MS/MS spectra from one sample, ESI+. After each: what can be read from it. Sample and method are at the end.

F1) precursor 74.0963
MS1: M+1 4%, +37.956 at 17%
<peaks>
51.9258; 6
57.0704; 6 [C4H9+ (loss of NH3)]
58.0656; 13 [C3H8N+ (loss of CH4)]
62.9087; 6
74.0967; 100 [precursor]
</peaks>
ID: C4H12N+; most likely C4H11N as [M+H]+. No structure assigned. Eluted at 1946 s. Energy setting: 53.
Chance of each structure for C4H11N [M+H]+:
Sec-Butylamine, CCC(C)N (30%)
N-Butylamine, CCCCN (20%)
Isobutylamine, CC(C)CN (12%)
Diethylamine, CCNCC (11%)
Tert-Butylamine, CC(C)(C)N (8%)
not listed (19%)

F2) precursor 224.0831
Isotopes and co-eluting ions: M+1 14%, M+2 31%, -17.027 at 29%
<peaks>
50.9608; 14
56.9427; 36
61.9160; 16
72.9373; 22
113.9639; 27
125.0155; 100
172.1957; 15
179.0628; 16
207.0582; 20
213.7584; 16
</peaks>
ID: Composition C12H15ClNO+; not identified further. Some main peaks are unassigned, so the spectrum may be mixed. Eluted at 1946 s. Energy setting: 53.

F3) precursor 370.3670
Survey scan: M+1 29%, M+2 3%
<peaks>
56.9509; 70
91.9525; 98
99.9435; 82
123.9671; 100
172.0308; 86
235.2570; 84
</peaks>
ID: Best ion formula, uncertain: C23H48NO2+. A better scan would help confirm this. Some main peaks are unassigned, so the spectrum may be mixed. Eluted at 1947 s. Energy setting: 53.

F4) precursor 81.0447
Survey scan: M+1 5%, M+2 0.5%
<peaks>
53.9979; 14
54.0343; 100 [C3H4N+ (loss of HCN)]
63.0783; 5
81.0450; 49 [precursor]
</peaks>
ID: C4H5N2+; most likely C4H4N2 as [M+H]+. No structure assigned. Eluted at 1949 s. Energy setting: 53.
Chance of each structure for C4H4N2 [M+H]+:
Pyrimidine, c1cncnc1 (37%)
Pyrazine, c1cnccn1 (17%)
Pyridazine, c1ccnnc1 (6%)
not listed (40%)

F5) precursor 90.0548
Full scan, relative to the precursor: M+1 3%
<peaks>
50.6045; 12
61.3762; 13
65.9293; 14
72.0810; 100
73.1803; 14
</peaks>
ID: Composition C3H8NO2+; not identified further. A better scan would help confirm this. Some main peaks are unassigned, so the spectrum may be mixed. Eluted at 1949 s. Energy setting: 53.

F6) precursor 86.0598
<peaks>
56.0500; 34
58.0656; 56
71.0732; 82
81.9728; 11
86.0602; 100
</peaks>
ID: C4H8NO+; most likely C4H7NO as [M+H]+. No structure assigned. The spectrum may be mixed. Eluted at 1949 s. Energy setting: 53.

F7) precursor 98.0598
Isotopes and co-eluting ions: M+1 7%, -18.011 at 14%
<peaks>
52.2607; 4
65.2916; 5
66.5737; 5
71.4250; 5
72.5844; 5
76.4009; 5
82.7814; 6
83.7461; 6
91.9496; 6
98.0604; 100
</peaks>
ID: Composition C5H8NO+; not identified further. A better scan would help confirm this. Eluted at 1949 s. Energy setting: 53.

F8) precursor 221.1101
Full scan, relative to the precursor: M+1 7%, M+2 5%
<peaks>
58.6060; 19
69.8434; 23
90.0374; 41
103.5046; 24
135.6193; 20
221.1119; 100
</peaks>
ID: Composition C12H17N2S+; not identified further. A better scan would help confirm this. Eluted at 1950 s. Energy setting: 53.

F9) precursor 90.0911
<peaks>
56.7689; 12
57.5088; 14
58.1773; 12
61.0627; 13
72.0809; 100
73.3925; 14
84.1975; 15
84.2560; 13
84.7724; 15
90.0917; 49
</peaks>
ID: Composition C4H12NO+; not identified further. A better scan would help confirm this. The spectrum may be mixed. Eluted at 1950 s. Energy setting: 53.

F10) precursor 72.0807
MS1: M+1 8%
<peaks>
54.9773; 12
55.0548; 77 [C4H7+ (loss of NH3)]
57.0577; 48
58.9931; 14
72.0811; 100 [precursor]
</peaks>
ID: Composition C4H10N+; not identified further. Eluted at 1950 s. Energy setting: 53.

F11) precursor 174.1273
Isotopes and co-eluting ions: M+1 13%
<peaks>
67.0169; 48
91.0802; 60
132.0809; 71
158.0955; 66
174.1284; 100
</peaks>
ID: C12H16N+; most likely C12H15N as [M+H]+. No structure assigned. Eluted at 1950 s. Energy setting: 53.

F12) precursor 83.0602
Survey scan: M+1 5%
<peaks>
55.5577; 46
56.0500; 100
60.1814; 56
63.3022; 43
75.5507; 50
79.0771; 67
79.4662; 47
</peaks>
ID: Composition C4H7N2+; not identified further. A better scan would help confirm this. Some main peaks are unassigned, so the spectrum may be mixed. Eluted at 1953 s. Energy setting: 53.

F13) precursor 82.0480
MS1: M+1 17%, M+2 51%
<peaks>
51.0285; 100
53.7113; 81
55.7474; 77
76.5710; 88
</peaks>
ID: Best ion formula, uncertain: C4H5N2+. The selected precursor is its M+1 isotope peak. Eluted at 1953 s. Energy setting: 53.

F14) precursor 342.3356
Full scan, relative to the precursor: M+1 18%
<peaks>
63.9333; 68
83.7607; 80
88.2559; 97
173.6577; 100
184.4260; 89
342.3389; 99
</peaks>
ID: Composition C21H44NO2+; not identified further. A better scan would help confirm this. Some main peaks are unassigned, so the spectrum may be mixed. Eluted at 1953 s. Energy setting: 53.

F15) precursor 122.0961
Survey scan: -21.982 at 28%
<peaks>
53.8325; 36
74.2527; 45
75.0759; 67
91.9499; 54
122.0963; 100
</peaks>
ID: Best ion formula, uncertain: C8H12N+. A better scan would help confirm this. Some main peaks are unassigned, so the spectrum may be mixed. Eluted at 1953 s. Energy setting: 53.

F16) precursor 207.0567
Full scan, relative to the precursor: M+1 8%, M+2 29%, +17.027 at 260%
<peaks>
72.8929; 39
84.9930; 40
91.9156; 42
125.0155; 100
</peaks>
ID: Best ion formula, uncertain: C12H12ClO+. Another ion of the same compound would help confirm this. Some main peaks are unassigned, so the spectrum may be mixed. Eluted at 1953 s. Energy setting: 53.

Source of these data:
Source: Rattus norvegicus
Acquired on: Thermo Q Exactive Orbitrap
Study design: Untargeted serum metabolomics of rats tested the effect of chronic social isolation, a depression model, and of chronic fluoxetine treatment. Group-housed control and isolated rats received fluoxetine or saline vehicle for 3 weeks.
Sample: time: 3 weeks treatment; health: control (group housed); treatment: fluoxetine; dose: 15 mg/kg/day; material: serum
Title: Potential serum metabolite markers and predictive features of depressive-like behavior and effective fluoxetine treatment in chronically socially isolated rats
